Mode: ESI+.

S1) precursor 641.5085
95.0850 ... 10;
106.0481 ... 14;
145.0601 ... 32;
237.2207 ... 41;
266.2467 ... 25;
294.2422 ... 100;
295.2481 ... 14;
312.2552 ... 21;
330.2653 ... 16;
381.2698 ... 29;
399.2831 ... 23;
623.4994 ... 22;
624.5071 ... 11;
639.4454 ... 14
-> C36H69N2O7+; most likely C36H68N2O7 as [M+H]+. No structure assigned. Likely class: Carboxylic acids and derivatives. Confidence 0.97. Eluted at 7.7 min.
Fragment ions: m/z 95.0850 C7H11+; m/z 145.0601 C5H9N2O3+; m/z 237.2207 C16H29O+; m/z 266.2467 C17H32NO+; m/z 294.2422 C18H32NO2+; m/z 312.2552 C21H32N2+•; m/z 330.2653 C21H34N2O+•; m/z 399.2831 C21H39N2O5+; m/z 623.4994 C36H67N2O6+ (loss of H2O); m/z 624.5071 C36H68N2O6+•
Ranked candidates for C36H68N2O7 [M+H]+: Topostin D (D640), CCCCCCCCCCCCCC(CC(=O)NCC(=O)NC(CO)C(=O)O)OC(=O)CCCCCCCCCCCC(C)C: 0.14; CC(C)CCCCCCCCCCCC(=O)OC(CCCCCCCCCCC(C)C)CC(=O)NCC(=O)NC(CO)C(=O)O: 0.14; NAGlySer 15:0/16:0, CCCCCCCCCCCCCCC(=O)OC(CCCCCCCC)CCCCCCC(=O)NCC(=O)NC(CO)C(=O)O: 0.04; something else: 0.68

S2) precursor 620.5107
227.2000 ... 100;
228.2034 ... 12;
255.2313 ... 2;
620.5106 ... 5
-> [M+NH4]+ of C34H66O8; a weak lead is CCCCCCCCCCCC(=O)OCCOCCOCCOCCOCCOC(=O)CCCCCCCCCCC or something close to it. Likely class: Fatty Acyls. Confidence 0.57. Eluted at 7.7 min.
Fragment ions: m/z 227.2000 C14H27O2+; m/z 620.5106 precursor
Ranked candidates for C34H66O8 [M+NH4]+: CCCCCCCCCCCC(=O)OCCOCCOCCOCCOCCOC(=O)CCCCCCCCCCC: 0.57; something else: 0.43

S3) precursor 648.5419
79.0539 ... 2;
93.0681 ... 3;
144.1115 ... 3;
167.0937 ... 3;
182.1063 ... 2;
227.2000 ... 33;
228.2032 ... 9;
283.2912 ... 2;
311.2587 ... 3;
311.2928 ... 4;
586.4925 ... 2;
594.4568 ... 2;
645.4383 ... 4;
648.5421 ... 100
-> By mass alone: 79.0539 C6H7+. No confident formula. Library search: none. Eluted at 7.8 min.

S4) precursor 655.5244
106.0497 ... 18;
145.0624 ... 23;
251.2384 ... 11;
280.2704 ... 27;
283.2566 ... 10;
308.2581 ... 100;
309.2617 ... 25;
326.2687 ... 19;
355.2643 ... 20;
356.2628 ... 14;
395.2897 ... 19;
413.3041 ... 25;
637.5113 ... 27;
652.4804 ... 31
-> Likely NAGlySer 15:0/17:0, CCCCCCCCCCCCCCC(=O)OC(CCCCCCCC)CCCCCCCC(=O)NCC(=O)NC(CO)C(=O)O or a close isomer (C37H70N2O7, [M+H]+). Likely class: Carboxylic acids and derivatives. Confidence 0.74. Eluted at 7.9 min.
Fragment ions: m/z 106.0497 C3H8NO3+; m/z 308.2581 C19H34NO2+; m/z 326.2687 C19H36NO3+; m/z 395.2897 C22H39N2O4+; m/z 637.5113 C37H69N2O6+ (loss of H2O)
Ranked candidates for C37H70N2O7 [M+H]+: NAGlySer 15:0/17:0, CCCCCCCCCCCCCCC(=O)OC(CCCCCCCC)CCCCCCCC(=O)NCC(=O)NC(CO)C(=O)O: 0.23; CC(C)CCCCCCCCCCCC(=O)OC(CCCCCCCCCCCC(C)C)CC(=O)NCC(=O)NC(CO)C(=O)O: 0.13; CCCCCCCCCCCCCC(=O)OC(CCCCCCCCC)CCCCCCCC(=O)NCC(=O)NC(CO)C(=O)O: 0.05; CCCCCCCCCCCCC(=O)OC(CCCCCCCCCC)CCCCCCCC(=O)NCC(=O)NC(CO)C(=O)O: 0.04; CCCCCCCCCCCCCCCCCC(=O)OC(CCCCCC)CCCCCCC(=O)NCC(=O)NC(CO)C(=O)O: 0.04; something else: 0.51

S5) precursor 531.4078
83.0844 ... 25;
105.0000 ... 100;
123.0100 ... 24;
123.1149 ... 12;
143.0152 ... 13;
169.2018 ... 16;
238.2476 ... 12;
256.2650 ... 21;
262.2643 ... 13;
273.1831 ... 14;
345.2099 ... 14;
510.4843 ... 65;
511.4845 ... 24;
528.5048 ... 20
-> [M+H]+ of C30H58O5S; a weak lead is CCCCCCCCCCCCOC(=O)CCSCCC(=O)OCCCCCCC(O)CCCCC or something close to it. Confidence 0.60. Eluted at 8.0 min.
Fragment ions: m/z 83.0844 C6H11+; m/z 105.0000 C3H5O2S+; m/z 123.0100 C3H7O3S+; m/z 143.0152 C6H7O2S+; m/z 273.1831 C18H25O2+; m/z 345.2099 C18H33O4S+
Ranked candidates for C30H58O5S [M+H]+: Didodecyl 3,3'-sulphinylbispropionate, CCCCCCCCCCCCOC(=O)CC[S+]([O-])CCC(=O)OCCCCCCCCCCCC: 0.30; CCCCCCCCCCCCOC(=O)CCSCCC(=O)OCCCCCCC(O)CCCCC: 0.04; something else: 0.66

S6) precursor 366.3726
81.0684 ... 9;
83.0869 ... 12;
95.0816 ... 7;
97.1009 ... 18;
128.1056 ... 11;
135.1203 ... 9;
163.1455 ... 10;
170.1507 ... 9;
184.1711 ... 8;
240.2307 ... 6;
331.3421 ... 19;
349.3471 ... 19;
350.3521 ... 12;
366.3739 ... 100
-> The ion is C24H48NO+. Eluted at 8.0 min.

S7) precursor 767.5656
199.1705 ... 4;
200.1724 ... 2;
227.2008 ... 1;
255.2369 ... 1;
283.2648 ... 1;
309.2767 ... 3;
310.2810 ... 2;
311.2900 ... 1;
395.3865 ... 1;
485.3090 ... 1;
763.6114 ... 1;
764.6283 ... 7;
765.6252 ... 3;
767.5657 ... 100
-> No confident formula. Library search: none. Eluted at 8.0 min.

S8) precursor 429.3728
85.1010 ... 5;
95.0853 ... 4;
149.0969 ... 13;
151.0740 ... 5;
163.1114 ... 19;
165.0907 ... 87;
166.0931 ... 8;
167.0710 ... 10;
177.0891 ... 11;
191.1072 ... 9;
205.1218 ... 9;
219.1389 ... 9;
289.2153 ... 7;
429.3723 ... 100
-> C29H49O2+; most likely C29H48O2 as [M+H]+. No structure assigned. Likely class: Prenol lipids. Confidence 0.70. Eluted at 8.1 min.
Fragment ions: m/z 85.1010 C6H13+; m/z 95.0853 C7H11+; m/z 151.0740 C9H11O2+; m/z 163.1114 C11H15O+; m/z 165.0907 C10H13O2+; m/z 205.1218 C13H17O2+; m/z 289.2153 C19H29O2+; m/z 429.3723 precursor
Ranked candidates for C29H48O2 [M+H]+: C=C(C)CCCC(C)CCCC(C)CCCC1(C)CCc2c(C)c(O)c(C)c(C)c2O1: 0.30; C=C(C)C(CCC(C)CCCC(C)C)CCC1(C)CCc2c(C)c(O)c(C)c(C)c2O1: 0.03; something else: 0.67

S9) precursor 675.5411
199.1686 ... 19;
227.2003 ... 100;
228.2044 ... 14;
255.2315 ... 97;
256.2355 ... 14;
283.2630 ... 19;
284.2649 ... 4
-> Best ion formula, uncertain: C38H75O9+. This ion alone may not settle the call. Confidence 0.86. Eluted at 8.1 min.
Fragment ions: m/z 199.1686 C12H23O2+; m/z 227.2003 C14H27O2+; m/z 255.2315 C16H31O2+; m/z 283.2630 C18H35O2+

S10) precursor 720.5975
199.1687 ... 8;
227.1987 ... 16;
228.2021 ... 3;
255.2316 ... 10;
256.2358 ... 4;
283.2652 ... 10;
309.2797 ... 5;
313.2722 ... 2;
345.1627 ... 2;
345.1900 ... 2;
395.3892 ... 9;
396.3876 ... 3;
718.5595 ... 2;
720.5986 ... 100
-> Best ion formula, uncertain: C40H82NO9+. Eluted at 8.1 min.

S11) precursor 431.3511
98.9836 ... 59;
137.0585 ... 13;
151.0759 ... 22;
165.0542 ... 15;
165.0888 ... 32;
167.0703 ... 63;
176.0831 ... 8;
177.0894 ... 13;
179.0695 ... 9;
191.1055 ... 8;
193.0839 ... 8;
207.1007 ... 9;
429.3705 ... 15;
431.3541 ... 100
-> By mass alone: 167.0703 C9H11O3+. No confident formula. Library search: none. Eluted at 8.2 min.

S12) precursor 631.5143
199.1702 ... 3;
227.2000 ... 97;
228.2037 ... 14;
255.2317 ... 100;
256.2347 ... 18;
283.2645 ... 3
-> Tentative formulas, best first: C36H71O8+, score 0.42. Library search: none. Eluted at 8.3 min.

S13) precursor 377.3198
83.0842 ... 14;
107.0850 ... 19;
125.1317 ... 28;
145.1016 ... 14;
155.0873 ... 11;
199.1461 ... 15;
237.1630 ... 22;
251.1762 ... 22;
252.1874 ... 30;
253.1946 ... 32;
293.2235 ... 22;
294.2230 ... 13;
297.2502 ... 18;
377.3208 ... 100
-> Best ion formula, uncertain: C28H41+. Eluted at 8.3 min.

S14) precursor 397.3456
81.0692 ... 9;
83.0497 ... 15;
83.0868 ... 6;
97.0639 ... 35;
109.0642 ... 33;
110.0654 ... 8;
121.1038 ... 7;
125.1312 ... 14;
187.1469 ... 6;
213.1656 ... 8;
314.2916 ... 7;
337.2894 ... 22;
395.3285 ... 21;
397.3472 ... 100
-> Best ion formula, uncertain: C28H45O+. Likely class: Steroids and steroid derivatives. Confidence 0.80. Eluted at 8.3 min.
Fragment ions: m/z 81.0692 C6H9+; m/z 83.0497 C5H7O+; m/z 97.0639 C6H9O+; m/z 109.0642 C7H9O+; m/z 125.1312 C9H17+; m/z 187.1469 C14H19+; m/z 337.2894 C25H37+ (loss of C3H8O); m/z 397.3472 precursor
Ranked candidates for C28H44O [M+H]+: C=CC(C)CCCC(C)C1CCC2C3CCC4=CC(=O)CCC4(C)C3CCC12C: 0.15; CC(C)=C(C)CCC(C)C1CCC2C3CCC4=CC(=O)CCC4(C)C3CCC12C: 0.14; C=C(C)C(C)CCC(C)C1CCC2C3CCC4=CC(=O)CCC4(C)C3CCC12C: 0.08; CC(C)C(C)C=CC(C)C1CCC2C3CCC4=CC(=O)CCC4(C)C3CCC12C: 0.04; something else: 0.59

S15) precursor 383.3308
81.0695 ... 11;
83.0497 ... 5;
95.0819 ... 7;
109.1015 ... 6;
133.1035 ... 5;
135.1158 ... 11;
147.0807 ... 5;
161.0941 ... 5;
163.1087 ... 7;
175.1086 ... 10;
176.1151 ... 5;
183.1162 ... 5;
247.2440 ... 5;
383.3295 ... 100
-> The ion is C27H43O+. Eluted at 8.4 min.

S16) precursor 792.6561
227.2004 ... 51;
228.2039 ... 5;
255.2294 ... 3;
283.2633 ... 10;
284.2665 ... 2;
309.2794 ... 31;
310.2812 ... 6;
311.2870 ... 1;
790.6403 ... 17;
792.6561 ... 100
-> Best ion formula, uncertain: C44H90NO10+. Confidence 0.59. Eluted at 8.5 min.
Fragment ions: m/z 227.2004 C14H27O2+; m/z 283.2633 C18H35O2+; m/z 792.6561 precursor
Ranked candidates for C44H86O10 [M+NH4]+: CCCCCCCCCCCCCCCCCC(=O)OCCOCCOCCOCCOCCOCCOCCOC(=O)CCCCCCCCCCC: 0.44; something else: 0.56

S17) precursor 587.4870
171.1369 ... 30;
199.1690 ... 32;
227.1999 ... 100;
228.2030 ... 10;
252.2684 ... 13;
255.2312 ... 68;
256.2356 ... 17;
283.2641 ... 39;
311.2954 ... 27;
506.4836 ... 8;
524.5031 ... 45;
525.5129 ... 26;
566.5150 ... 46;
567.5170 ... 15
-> Best ion formula, uncertain: C34H67O7+. A better scan would help confirm this. Confidence 0.82. Eluted at 8.5 min.
Fragment ions: m/z 171.1369 C10H19O2+; m/z 199.1690 C12H23O2+; m/z 227.1999 C14H27O2+; m/z 255.2312 C16H31O2+

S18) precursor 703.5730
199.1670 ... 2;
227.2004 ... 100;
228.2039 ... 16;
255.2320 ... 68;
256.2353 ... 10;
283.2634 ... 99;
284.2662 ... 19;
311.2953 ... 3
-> Likely CCCCCCCCCCCCCCCC(=O)OCCOCCOCCOCCOCCOCCOC(=O)CCCCCCCCCCC or a close isomer (C40H78O9, [M+H]+). Confidence 0.72. Eluted at 8.6 min.
Fragment ions: m/z 227.2004 C14H27O2+; m/z 255.2320 C16H31O2+; m/z 283.2634 C18H35O2+

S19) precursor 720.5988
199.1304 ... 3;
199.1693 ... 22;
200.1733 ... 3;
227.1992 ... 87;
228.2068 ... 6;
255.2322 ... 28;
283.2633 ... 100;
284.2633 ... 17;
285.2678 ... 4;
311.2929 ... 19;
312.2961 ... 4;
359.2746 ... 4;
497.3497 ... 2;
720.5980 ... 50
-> Likely CCCCCCCCCCCCCCCC(=O)OCCOCCOCCOCCOCCOCCOC(=O)CCCCCCCCCCC or a close isomer (C40H78O9, [M+NH4]+). Confidence 0.76. Eluted at 8.6 min.
Fragment ions: m/z 199.1693 C12H23O2+; m/z 227.1992 C14H27O2+; m/z 255.2322 C16H31O2+; m/z 283.2633 C18H35O2+; m/z 311.2929 C20H39O2+; m/z 720.5980 precursor

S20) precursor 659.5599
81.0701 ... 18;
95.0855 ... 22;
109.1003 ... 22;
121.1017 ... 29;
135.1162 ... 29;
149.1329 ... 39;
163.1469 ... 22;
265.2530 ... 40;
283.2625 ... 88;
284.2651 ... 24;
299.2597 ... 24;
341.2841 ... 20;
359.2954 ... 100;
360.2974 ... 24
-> By mass alone: 163.1469 C12H19+, 135.1162 C10H15+, 109.1003 C8H13+, 95.0855 C7H11+, 81.0701 C6H9+. No confident formula. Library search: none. Eluted at 8.7 min.

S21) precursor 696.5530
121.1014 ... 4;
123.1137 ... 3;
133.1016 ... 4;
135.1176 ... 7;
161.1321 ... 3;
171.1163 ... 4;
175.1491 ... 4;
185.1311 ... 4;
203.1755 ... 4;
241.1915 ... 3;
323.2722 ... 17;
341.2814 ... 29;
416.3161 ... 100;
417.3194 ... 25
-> Likely CCCCCC=CCC=CCCCCCCCC(=O)OC1CCC2(C)C(CCC3C2CCC2(C)C(C(C)CCC(=O)NCC(=O)O)CCC32)C1 or a close isomer (C44H73NO5, [M+H]+). Confidence 0.71. Eluted at 8.7 min.
Fragment ions: m/z 121.1014 C9H13+; m/z 133.1016 C10H13+; m/z 185.1311 C14H17+; m/z 323.2722 C24H35+; m/z 341.2814 C24H37O+; m/z 416.3161 C26H42NO3+
Ranked candidates for C44H73NO5 [M+H]+: CCCCCC=CCC=CCCCCCCCC(=O)OC1CCC2(C)C(CCC3C2CCC2(C)C(C(C)CCC(=O)NCC(=O)O)CCC32)C1: 0.71; something else: 0.29

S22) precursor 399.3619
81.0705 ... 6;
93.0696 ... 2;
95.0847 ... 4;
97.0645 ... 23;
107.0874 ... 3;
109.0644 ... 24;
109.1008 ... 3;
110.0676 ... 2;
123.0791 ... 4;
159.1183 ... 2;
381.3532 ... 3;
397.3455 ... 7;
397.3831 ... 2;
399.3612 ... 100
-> [M+H]+ of C28H46O; best candidate, uncertain: campest-4-en-3-one, CC(C)C(C)CCC(C)C1CCC2C3CCC4=CC(=O)CCC4(C)C3CCC12C. Likely class: Steroids and steroid derivatives. Confidence 0.66. Eluted at 8.8 min.
Fragment ions: m/z 81.0705 C6H9+; m/z 93.0696 C7H9+; m/z 95.0847 C7H11+; m/z 97.0645 C6H9O+; m/z 109.0644 C7H9O+; m/z 109.1008 C8H13+; m/z 123.0791 C8H11O+; m/z 399.3612 precursor
Ranked candidates for C28H46O [M+H]+: campest-4-en-3-one, CC(C)C(C)CCC(C)C1CCC2C3CCC4=CC(=O)CCC4(C)C3CCC12C: 0.66; CCC(C)CCCC(C)C1CCC2C3CCC4=CC(=O)CCC4(C)C3CCC12C: 0.03; something else: 0.31

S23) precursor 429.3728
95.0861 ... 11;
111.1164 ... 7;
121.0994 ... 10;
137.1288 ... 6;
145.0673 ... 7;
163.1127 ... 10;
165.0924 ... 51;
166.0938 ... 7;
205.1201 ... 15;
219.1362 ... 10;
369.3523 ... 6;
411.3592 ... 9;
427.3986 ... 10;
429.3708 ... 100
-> Best ion formula, uncertain: C29H49O2+. Eluted at 8.8 min.

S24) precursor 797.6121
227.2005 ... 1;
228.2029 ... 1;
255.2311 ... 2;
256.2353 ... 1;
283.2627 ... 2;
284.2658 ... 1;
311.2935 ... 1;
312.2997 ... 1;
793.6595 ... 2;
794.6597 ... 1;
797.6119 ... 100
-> Best ion formula, uncertain: C44H86NaO10+. This ion alone may not settle the call. Eluted at 8.9 min.

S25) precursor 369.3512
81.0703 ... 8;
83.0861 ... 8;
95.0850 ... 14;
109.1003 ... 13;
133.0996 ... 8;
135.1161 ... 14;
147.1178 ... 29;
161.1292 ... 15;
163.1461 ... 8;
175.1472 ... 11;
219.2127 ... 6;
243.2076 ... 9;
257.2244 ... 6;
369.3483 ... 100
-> The ion is C27H45+. Eluted at 9.0 min.

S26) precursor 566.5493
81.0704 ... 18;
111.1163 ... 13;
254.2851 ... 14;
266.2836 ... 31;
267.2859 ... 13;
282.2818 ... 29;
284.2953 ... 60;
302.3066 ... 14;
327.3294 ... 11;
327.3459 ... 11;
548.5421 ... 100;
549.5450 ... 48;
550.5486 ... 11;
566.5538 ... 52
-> By mass alone: 111.1163 C8H15+, 81.0704 C6H9+. No confident formula. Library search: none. Eluted at 9.1 min.

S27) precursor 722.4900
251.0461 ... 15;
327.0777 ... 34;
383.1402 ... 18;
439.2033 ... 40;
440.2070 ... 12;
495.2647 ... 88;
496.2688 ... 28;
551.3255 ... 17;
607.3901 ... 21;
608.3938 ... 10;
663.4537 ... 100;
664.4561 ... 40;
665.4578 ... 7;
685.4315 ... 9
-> Best ion formula, uncertain: C44H69NO5P+. Confidence 0.58. Eluted at 9.2 min.
Fragment ions: m/z 251.0461 C12H12O4P+; m/z 327.0777 C18H16O4P+; m/z 439.2033 C26H32O4P+; m/z 495.2647 C30H40O4P+; m/z 551.3255 C34H48O4P+; m/z 607.3901 C38H56O4P+; m/z 663.4537 C42H64O4P+ (loss of C2H5NO)

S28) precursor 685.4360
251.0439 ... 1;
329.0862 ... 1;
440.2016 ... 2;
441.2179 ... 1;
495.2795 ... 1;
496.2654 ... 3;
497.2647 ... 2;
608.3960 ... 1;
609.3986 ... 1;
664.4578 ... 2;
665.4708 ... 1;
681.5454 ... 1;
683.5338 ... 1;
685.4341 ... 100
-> The ion is C42H63NaO4P+. This ion alone may not settle the call. Eluted at 9.2 min.

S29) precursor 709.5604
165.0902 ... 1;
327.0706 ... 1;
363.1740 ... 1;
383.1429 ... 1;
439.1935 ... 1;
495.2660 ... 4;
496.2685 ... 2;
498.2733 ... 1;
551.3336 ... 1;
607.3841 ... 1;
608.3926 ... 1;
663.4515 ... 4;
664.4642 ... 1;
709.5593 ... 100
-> Best ion formula, uncertain: C42H77O8+. A better scan would help confirm this. Eluted at 9.2 min.

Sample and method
Species: Homo sapiens
Mass spectrometer: maXis
Study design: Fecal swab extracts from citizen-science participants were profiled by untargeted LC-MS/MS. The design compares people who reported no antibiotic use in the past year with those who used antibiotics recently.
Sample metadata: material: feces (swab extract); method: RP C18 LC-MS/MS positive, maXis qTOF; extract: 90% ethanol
Data set: AMG 500 antibiotics 09222016
Accession: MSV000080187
